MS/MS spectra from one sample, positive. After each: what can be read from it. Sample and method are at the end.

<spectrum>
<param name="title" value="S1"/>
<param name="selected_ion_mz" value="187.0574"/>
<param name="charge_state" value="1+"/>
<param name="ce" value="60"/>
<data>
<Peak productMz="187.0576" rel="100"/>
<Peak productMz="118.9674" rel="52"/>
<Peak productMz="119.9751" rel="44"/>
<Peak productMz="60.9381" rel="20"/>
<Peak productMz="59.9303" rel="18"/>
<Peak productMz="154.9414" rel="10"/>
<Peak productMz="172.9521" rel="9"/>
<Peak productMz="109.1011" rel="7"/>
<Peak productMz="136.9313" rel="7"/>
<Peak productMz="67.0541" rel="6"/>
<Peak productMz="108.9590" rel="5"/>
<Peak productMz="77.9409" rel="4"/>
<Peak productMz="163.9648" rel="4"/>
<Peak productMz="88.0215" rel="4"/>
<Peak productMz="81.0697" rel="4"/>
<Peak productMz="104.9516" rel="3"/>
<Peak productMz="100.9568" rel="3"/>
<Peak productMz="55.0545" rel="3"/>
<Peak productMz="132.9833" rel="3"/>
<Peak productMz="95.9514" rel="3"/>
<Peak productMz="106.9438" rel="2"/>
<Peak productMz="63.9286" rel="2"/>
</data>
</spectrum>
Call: Reads as inorganic or metal-containing ion. Confidence 0.80. It comes off at 549 s.

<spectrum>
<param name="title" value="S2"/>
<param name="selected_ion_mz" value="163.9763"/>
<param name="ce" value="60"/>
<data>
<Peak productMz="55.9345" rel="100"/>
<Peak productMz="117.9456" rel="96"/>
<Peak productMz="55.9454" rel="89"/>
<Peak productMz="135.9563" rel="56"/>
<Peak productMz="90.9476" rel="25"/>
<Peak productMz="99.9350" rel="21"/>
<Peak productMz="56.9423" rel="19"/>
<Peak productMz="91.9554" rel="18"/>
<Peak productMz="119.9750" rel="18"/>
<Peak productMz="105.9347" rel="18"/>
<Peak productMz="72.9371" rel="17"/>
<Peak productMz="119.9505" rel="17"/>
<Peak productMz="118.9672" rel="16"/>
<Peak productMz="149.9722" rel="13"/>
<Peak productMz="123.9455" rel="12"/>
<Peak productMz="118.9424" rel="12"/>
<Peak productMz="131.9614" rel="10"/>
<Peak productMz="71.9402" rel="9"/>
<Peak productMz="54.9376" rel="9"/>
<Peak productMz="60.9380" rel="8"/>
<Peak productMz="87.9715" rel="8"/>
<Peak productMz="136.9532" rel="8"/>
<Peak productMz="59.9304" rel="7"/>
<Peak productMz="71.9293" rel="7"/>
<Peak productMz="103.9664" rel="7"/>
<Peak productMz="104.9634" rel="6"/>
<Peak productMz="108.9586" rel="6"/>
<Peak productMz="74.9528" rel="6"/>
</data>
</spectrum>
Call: Reads as inorganic or metal-containing ion. Confidence 0.80. It comes off at 550 s.

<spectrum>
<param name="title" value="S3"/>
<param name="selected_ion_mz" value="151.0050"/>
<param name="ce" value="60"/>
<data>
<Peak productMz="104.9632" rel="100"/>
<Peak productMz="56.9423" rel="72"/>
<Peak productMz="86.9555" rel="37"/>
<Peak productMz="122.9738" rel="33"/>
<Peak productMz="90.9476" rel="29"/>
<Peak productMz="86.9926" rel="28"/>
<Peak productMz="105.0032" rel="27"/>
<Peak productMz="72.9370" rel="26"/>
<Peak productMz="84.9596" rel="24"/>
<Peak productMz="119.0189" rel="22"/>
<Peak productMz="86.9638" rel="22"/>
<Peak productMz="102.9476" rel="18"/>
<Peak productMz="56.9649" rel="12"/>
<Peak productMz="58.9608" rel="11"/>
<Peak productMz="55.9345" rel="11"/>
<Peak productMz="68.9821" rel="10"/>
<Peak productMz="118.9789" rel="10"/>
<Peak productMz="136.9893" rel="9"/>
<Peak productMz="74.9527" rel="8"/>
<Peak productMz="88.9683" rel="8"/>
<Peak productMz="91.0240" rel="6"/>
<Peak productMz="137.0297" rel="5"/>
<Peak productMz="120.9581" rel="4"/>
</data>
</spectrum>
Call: Reads as inorganic or metal-containing ion. Confidence 0.80. It comes off at 550 s.

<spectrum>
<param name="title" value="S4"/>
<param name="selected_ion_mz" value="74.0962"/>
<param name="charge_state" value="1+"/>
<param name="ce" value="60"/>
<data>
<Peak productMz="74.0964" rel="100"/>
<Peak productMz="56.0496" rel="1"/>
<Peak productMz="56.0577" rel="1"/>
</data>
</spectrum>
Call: Ion formula C4H12N+; adduct and structure open. This scan alone may not settle the call. It comes off at 545 s.

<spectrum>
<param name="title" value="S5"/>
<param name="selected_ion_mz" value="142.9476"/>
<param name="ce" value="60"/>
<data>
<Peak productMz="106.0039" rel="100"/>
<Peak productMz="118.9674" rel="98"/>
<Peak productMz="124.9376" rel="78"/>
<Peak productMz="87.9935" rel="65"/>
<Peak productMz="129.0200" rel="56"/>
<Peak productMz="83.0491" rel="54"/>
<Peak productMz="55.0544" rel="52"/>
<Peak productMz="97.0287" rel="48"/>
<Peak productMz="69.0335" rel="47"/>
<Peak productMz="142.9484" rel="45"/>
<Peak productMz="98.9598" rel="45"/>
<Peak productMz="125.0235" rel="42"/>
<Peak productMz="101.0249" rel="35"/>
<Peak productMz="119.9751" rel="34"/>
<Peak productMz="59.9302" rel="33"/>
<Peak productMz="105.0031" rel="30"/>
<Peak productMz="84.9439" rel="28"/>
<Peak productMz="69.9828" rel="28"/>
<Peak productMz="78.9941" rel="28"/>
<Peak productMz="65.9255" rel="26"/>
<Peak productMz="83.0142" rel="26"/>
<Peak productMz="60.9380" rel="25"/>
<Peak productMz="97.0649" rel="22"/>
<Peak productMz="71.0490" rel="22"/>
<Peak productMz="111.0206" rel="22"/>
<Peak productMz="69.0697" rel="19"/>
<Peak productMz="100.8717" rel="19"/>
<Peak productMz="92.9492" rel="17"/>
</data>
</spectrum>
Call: Neutral losses: H2O to 124.9376. No formula scored well. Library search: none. It comes off at 546 s.

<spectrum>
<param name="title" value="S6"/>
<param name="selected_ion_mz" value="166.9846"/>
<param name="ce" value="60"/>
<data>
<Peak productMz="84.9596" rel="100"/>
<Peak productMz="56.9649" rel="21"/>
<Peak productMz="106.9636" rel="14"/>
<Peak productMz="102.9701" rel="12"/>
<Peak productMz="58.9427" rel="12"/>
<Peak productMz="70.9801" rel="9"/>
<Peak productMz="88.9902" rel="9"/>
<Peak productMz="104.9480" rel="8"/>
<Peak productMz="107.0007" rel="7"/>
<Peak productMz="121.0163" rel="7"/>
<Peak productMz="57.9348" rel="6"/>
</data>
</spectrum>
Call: Reads as inorganic or metal-containing ion. Confidence 0.80. The spectrum may be mixed. It comes off at 545 s.

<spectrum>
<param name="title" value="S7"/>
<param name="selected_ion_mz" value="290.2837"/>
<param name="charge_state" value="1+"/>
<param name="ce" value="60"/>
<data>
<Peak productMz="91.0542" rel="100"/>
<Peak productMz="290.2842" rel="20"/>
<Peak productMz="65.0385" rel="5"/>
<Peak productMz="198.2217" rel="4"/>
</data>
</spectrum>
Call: Likely benzyl-dimethyl-undecylazanium, CCCCCCCCCCC[N+](C)(C)Cc1ccccc1 or a close isomer (C20H36N, [M]+). Class: Benzene and substituted derivatives. Confidence 0.75. It comes off at 548 s.
Peak assignments: m/z 65.0385 C5H5+; m/z 91.0542 C7H7+; m/z 198.2217 C13H28N+; m/z 290.2842 C20H36N+ precursor
Candidates for C20H36N [M]+, with the chance of each: benzyl-dimethyl-undecylazanium, CCCCCCCCCCC[N+](C)(C)Cc1ccccc1 (0.75); not listed (0.25)

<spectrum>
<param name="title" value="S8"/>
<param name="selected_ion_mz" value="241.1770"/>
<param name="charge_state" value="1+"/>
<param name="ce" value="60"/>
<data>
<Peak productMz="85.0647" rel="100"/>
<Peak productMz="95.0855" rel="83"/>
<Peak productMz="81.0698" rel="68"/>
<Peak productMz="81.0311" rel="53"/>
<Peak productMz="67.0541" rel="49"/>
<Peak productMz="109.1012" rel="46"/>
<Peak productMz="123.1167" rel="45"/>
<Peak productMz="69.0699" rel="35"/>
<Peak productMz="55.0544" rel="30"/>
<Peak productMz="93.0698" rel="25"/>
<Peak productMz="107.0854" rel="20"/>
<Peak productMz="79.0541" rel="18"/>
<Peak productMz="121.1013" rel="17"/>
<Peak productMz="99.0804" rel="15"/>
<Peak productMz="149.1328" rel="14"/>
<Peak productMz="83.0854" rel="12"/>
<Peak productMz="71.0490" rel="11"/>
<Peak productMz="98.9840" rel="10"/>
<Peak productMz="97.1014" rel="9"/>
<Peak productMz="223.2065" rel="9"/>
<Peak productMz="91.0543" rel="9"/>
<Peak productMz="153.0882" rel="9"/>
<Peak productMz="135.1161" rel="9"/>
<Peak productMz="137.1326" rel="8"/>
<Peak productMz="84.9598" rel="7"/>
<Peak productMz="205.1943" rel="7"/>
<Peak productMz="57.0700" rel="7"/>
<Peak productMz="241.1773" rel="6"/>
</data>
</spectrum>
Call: Best ion formula, uncertain: C12H26NaO3+. The call may need more than this one scan. Confidence 0.67. It comes off at 544 s.
Peak assignments: m/z 55.0544 C4H7+; m/z 57.0700 C4H9+; m/z 67.0541 C5H7+; m/z 69.0699 C5H9+; m/z 71.0490 C4H7O+; m/z 79.0541 C6H7+; m/z 81.0311 C3H6NaO+; m/z 81.0698 C6H9+; m/z 83.0854 C6H11+; m/z 85.0647 C5H9O+; m/z 93.0698 C7H9+; m/z 95.0855 C7H11+; m/z 97.1014 C7H13+; m/z 99.0804 C6H11O+; m/z 107.0854 C8H11+; m/z 109.1012 C8H13+; m/z 121.1013 C9H13+; m/z 123.1167 C9H15+; m/z 135.1161 C10H15+; m/z 137.1326 C10H17+; m/z 149.1328 C11H17+; m/z 153.0882 C7H14NaO2+; m/z 241.1773 C12H26NaO3+ precursor

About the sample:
MS platform: Thermo Q Exactive Orbitrap
Study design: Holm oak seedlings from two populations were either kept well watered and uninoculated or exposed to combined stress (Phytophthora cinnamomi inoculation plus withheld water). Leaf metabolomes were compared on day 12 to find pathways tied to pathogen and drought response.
This injection: method: positive mode; run type: pooled QC; material: Plant; chromatography: Reversed phase; ACQUITY UPLC BEH C18 (100 x 2.1mm,1.7um)
Data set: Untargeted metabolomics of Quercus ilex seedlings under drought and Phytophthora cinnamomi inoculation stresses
